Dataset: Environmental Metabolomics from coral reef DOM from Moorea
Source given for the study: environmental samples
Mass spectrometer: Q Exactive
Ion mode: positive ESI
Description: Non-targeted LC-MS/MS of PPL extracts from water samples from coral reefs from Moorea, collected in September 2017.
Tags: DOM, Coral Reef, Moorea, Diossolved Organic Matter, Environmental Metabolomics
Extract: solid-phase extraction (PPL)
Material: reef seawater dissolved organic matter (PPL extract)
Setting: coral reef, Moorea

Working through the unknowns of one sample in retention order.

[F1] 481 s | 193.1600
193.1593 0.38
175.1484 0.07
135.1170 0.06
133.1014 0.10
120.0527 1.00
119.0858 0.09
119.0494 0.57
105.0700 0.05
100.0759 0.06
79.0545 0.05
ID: Small ions: 135.1170 C10H15+, 133.1014 C10H13+, 119.0858 C9H11+, 105.0700 C8H9+.

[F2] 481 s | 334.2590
317.1747 0.16
289.2017 0.15 (C15H29O5+)
253.1801 0.47 (C15H25O3+)
239.1644 0.16 (C14H23O3+)
221.1540 1.00 (C14H21O2+)
193.1589 0.15
174.9530 0.38
141.0910 0.11 (C8H13O2+)
129.0548 0.13 (C6H9O3+)
113.0963 0.19 (C7H13O+)
ID: C17H36NO5+; most likely C17H32O5 as [M+NH4]+. No structure assigned.

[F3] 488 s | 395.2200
305.2112 0.54 (C19H29O3+)
291.1955 1.00 (C18H27O3+)
273.1849 0.49 (C18H25O2+)
149.0963 0.24 (C10H13O+)
123.0806 0.29 (C8H11O+)
121.1013 0.24 (C9H13+)
109.0649 0.28 (C7H9O+)
107.0857 0.22 (C8H11+)
93.0700 0.24 (C7H9+)
81.0701 0.35 (C6H9+)
ID: Ion formula probably C19H36ClO6+. This ion alone may not settle the call.

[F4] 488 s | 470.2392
421.2771 0.40
403.1753 0.32 (C22H27O7+)
343.1547 0.25 (C20H23O5+)
183.1384 0.89 (C11H19O2+)
171.1380 0.24 (C10H19O2+)
139.1119 1.00 (C9H15O+)
133.0861 0.44 (C6H13O3+)
121.1013 0.33 (C9H13+)
99.0442 0.36 (C5H7O2+)
89.0599 0.68 (C4H9O2+)
ID: C23H36NO9+; most likely C23H32O9 as [M+NH4]+. No structure assigned.

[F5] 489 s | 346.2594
346.2595 1.00 (C18H36NO5+ (precursor))
287.1855 0.17 (C15H27O5+)
255.1592 0.03
172.9559 0.06
153.1275 0.04 (C10H17O+)
145.0498 0.24 (C6H9O4+)
143.1433 0.57 (C9H19O+)
135.1170 0.06 (C10H15+)
115.0392 0.03
111.1170 0.80 (C8H15+)
ID: Ion formula probably C18H36NO5+.

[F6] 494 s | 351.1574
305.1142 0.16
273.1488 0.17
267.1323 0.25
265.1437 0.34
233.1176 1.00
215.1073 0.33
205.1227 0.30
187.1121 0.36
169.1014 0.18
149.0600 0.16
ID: Probably not a sample metabolite as such: calcium adduct ion, CaC13H29NO7+.

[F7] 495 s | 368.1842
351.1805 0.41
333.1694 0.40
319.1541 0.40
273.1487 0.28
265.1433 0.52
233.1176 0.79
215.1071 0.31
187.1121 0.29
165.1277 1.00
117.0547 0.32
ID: Small ions: 165.1277 C11H17O+, 117.0547 C5H9O3+.

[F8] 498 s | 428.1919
393.1955 0.04
379.1759 0.07
361.1651 0.06
333.1699 0.07 (C19H25O5+)
329.1388 0.04
315.1596 0.06 (C19H23O4+)
301.1439 0.05 (C18H21O4+)
255.1389 0.04
131.0704 0.33 (C6H11O3+)
115.0755 1.00 (C6H11O2+)
ID: Ion formula probably C20H30NO9+. The call may need more than this one scan.

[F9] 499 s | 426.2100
409.1865 0.56
377.1587 1.00
359.1489 0.67
349.1653 0.50 (C19H25O6+)
331.1540 0.75 (C19H23O5+)
317.1386 0.53 (C18H21O5+)
299.1274 0.50 (C18H19O4+)
115.0755 0.54 (C6H11O2+)
89.0599 0.63 (C4H9O2+)
87.0443 0.63 (C4H7O2+)
ID: Ion formula probably C19H33NNaO8+. This ion alone may not settle the call.

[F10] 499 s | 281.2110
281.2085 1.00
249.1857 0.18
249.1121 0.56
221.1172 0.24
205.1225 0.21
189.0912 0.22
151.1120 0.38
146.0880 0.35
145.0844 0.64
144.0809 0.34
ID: Precursor loses CH4O to 249.1857. Small ions: 151.1120 C10H15O+.

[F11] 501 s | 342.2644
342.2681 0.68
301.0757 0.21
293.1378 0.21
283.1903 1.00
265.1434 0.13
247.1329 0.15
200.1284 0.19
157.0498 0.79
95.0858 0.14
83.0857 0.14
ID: Precursor loses C3H9N to 283.1903. Small ions: 157.0498 C7H9O4+, 95.0858 C7H11+, 83.0857 C6H11+.

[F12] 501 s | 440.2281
423.2084 0.47
405.1917 0.65 (C22H29O7+)
391.1779 1.00
373.1660 0.87 (C21H25O6+)
345.1711 0.79 (C20H25O5+)
331.1548 0.53 (C19H23O5+)
327.1598 0.48 (C20H23O4+)
313.1441 0.63 (C19H21O4+)
285.1492 0.64
267.1387 0.49
ID: C22H34NO8+; most likely C22H30O8 as [M+NH4]+. No structure assigned.

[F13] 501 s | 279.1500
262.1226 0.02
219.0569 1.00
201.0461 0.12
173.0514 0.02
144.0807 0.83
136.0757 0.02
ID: The ion is C18H19N2O+.

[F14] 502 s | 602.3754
279.0934 1.00
161.0811 0.07 (C7H13O4+)
155.1070 0.15 (C9H15O2+)
143.1068 0.33 (C8H15O2+)
133.0863 0.06 (C6H13O3+)
117.0910 0.04 (C6H13O2+)
117.0548 0.71 (C5H9O3+)
111.0806 0.17 (C7H11O+)
89.0599 0.08 (C4H9O2+)
83.0858 0.17 (C6H11+)
ID: C27H56NO13+; most likely C27H52O13 as [M+NH4]+. No structure assigned. Class: Carboxylic acids and derivatives. A better scan would help confirm this.

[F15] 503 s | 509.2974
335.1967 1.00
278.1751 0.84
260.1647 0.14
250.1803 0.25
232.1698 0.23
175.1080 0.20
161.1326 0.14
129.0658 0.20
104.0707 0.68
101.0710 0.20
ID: Tentative formulas, best first: C25H41N4O7+, score 0.68. The first would be C25H40N4O7 as [M+H]+. Under C25H41N4O7+: fragment formulas: 335.1967 C18H27N2O4+, 278.1751 C16H24NO3+, 260.1647 C16H22NO2+, 250.1803 C15H24NO2+, 232.1698 C15H22NO+, 175.1080 C7H15N2O3+, 161.1326 C12H17+, 129.0658 C5H9N2O2+, 104.0707 C4H10NO2+, 101.0710 C4H9N2O+.

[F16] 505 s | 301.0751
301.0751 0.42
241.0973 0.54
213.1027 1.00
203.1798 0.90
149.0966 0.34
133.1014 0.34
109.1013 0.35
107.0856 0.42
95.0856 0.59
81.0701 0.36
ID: Ion formula probably C18H15NaOP+. This ion alone may not settle the call.

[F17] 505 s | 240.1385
240.1384 0.31 (C16H18NO+ (precursor))
122.0965 0.66 (C8H12N+)
105.0700 1.00 (C8H9+)
91.0543 0.21 (C7H7+ benzyl/tropylium)
ID: Likely 2-phenyl-N-(2-phenylethyl)acetamide, O=C(Cc1ccccc1)NCCc1ccccc1 (C16H17NO, [M+H]+). Class: Benzene and substituted derivatives.
Chance of each structure for C16H17NO [M+H]+: 2-phenyl-N-(2-phenylethyl)acetamide, O=C(Cc1ccccc1)NCCc1ccccc1 0.72; other 0.28

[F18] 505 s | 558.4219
541.3940 0.04
447.3478 0.07
291.2175 0.04 (C15H31O5+)
233.1750 0.12 (C12H25O4+)
175.1331 0.41 (C9H19O3+)
117.0911 1.00 (C6H13O2+)
115.0755 0.11 (C6H11O2+)
101.0962 0.04
99.0804 0.05 (C6H11O+)
89.0599 0.07 (C4H9O2+)
ID: Tentatively PPG (9), CC(O)COC(C)COC(C)COC(C)COC(C)COC(C)COC(C)COC(C)COC(C)CO (C27H56O10, [M+NH4]+). Class: Organooxygen compounds.
Chance of each structure for C27H56O10 [M+NH4]+: PPG (9), CC(O)COC(C)COC(C)COC(C)COC(C)COC(C)COC(C)COC(C)COC(C)CO 0.65; other 0.35

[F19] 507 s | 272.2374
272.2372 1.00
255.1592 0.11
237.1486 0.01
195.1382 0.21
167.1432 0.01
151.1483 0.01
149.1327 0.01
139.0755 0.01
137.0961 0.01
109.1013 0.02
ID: Small ions: 151.1483 C11H19+, 149.1327 C11H17+, 109.1013 C8H13+.

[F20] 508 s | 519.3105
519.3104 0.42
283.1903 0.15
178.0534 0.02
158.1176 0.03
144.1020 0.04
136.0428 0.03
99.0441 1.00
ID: Small ions: 99.0441 C5H7O2+. Tentative formulas, best first: C25H47N2O7S+, score 0.40.

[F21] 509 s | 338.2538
289.2005 0.08 (C15H29O5+)
183.1381 0.08 (C11H19O2+)
171.1382 0.16 (C10H19O2+)
161.0810 0.19 (C7H13O4+)
143.1068 0.29 (C8H15O2+)
139.1119 0.17 (C9H15O+)
133.0860 0.38 (C6H13O3+)
117.0547 1.00 (C5H9O3+)
89.0598 0.23 (C4H9O2+)
83.0857 0.15 (C6H11+)
ID: C16H36NO6+; most likely C16H32O6 as [M+NH4]+. No structure assigned.

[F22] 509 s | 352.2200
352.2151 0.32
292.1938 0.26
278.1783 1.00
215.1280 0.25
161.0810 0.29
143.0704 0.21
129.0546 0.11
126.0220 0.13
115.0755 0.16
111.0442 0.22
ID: Small ions: 161.0810 C7H13O4+, 143.0704 C7H11O3+, 129.0546 C6H9O3+, 115.0755 C6H11O2+, 111.0442 C6H7O2+.

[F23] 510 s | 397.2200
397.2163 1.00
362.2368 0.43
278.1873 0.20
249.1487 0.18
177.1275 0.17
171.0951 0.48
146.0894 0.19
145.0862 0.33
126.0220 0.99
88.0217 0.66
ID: Small ions: 145.0862 C7H13O3+.

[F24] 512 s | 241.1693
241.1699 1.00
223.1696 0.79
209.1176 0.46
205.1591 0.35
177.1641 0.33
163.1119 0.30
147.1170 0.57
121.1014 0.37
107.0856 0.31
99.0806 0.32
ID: Small ions: 147.1170 C11H15+, 121.1014 C9H13+, 107.0856 C8H11+.

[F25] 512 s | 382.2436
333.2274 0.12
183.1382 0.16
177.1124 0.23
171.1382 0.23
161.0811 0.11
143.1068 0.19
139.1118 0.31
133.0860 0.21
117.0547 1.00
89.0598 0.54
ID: Tentative formulas, best first: C17H36NO8+, score 0.72. The first would be C17H32O8 as [M+NH4]+. Under C17H36NO8+: fragments: 183.1382 C11H19O2+, 177.1124 C8H17O4+, 171.1382 C10H19O2+, 161.0811 C7H13O4+, 143.1068 C8H15O2+, 139.1118 C9H15O+, 133.0860 C6H13O3+, 117.0547 C5H9O3+, 89.0598 C4H9O2+.

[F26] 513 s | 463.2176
447.3467 0.16
173.0808 0.25 (C8H13O4+)
155.0706 1.00 (C8H11O3+)
119.0706 0.31 (C5H11O3+)
109.1014 0.16 (C8H13+)
107.0857 0.18 (C8H11+)
105.0701 0.16 (C8H9+)
101.0598 0.33 (C5H9O2+)
95.0857 0.20 (C7H11+)
87.0442 0.64 (C4H7O2+)
ID: C21H35O11+; most likely C21H34O11 as [M+H]+. No structure assigned. Class: Carboxylic acids and derivatives.

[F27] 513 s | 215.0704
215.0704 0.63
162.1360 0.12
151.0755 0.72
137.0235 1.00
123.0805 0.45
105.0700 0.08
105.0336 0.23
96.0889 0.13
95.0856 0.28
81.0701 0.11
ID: C13H11O3+; most likely C13H10O3 as [M+H]+. No structure assigned.

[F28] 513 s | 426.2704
409.1830 0.03
377.1582 0.05
359.1490 0.03
331.1541 0.04
161.0811 0.12 (C7H13O4+)
143.1068 0.16 (C8H15O2+)
117.0547 1.00 (C5H9O3+)
111.0805 0.03
99.0441 0.07 (C5H7O2+)
83.0857 0.06 (C6H11+)
ID: C19H40NO9+; most likely C19H36O9 as [M+NH4]+. No structure assigned.

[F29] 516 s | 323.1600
251.1644 0.62 (C15H23O3+)
237.1487 0.34 (C14H21O3+)
231.1162 0.42
219.1384 0.58 (C14H19O2+)
195.1382 0.91 (C12H19O2+)
191.1433 1.00 (C13H19O+)
177.1276 0.34 (C12H17O+)
107.0493 0.33 (C7H7O+)
99.0806 0.39 (C6H11O+)
81.0338 0.73 (C5H5O+)
ID: Ion formula probably C16H23N2O5+. The call may need more than this one scan.
Chance of each structure for C16H22N2O5 [M+H]+: Terezine C, COC1=NC(OC)(C(C)C)C(=O)NC1(O)C(O)c1ccccc1 0.10; other 0.90

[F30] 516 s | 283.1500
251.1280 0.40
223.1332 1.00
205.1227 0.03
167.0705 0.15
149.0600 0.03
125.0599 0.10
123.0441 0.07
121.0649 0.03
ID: No annotation.

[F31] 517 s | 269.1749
233.1538 0.06 (C15H21O2+)
219.1382 0.09 (C14H19O2+)
201.1274 0.06 (C14H17O+)
183.1170 0.05 (C14H15+)
159.1170 0.15 (C12H15+)
143.0704 0.07 (C7H11O3+)
121.1012 0.15 (C9H13+)
119.0856 0.07 (C9H11+)
111.0441 1.00 (C6H7O2+)
83.0493 0.08 (C5H7O+)
ID: C15H25O4+; most likely C15H24O4 as [M+H]+. No structure assigned.

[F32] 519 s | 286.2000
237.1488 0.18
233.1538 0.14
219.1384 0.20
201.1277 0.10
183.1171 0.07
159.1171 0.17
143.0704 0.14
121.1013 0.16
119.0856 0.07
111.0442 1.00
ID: Small ions: 143.0704 C7H11O3+, 121.1013 C9H13+, 111.0442 C6H7O2+.

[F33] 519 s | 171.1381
171.1377 1.00 (C10H19O2+ (precursor))
153.1276 0.03 (C10H17O+)
135.1168 0.02 (C10H15+)
129.0911 0.02 (C7H13O2+)
125.1326 0.02 (C9H17+)
111.0805 0.02 (C7H11O+)
101.0598 0.06 (C5H9O2+)
89.0711 0.18
88.9528 0.02
83.0857 0.12 (C6H11+)
ID: C10H19O2+; most likely C10H18O2 as [M+H]+. No structure assigned.

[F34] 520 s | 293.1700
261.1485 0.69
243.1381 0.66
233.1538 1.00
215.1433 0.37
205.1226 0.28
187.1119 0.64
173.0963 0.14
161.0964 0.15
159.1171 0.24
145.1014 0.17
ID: Small ions: 159.1171 C12H15+, 145.1014 C11H13+.
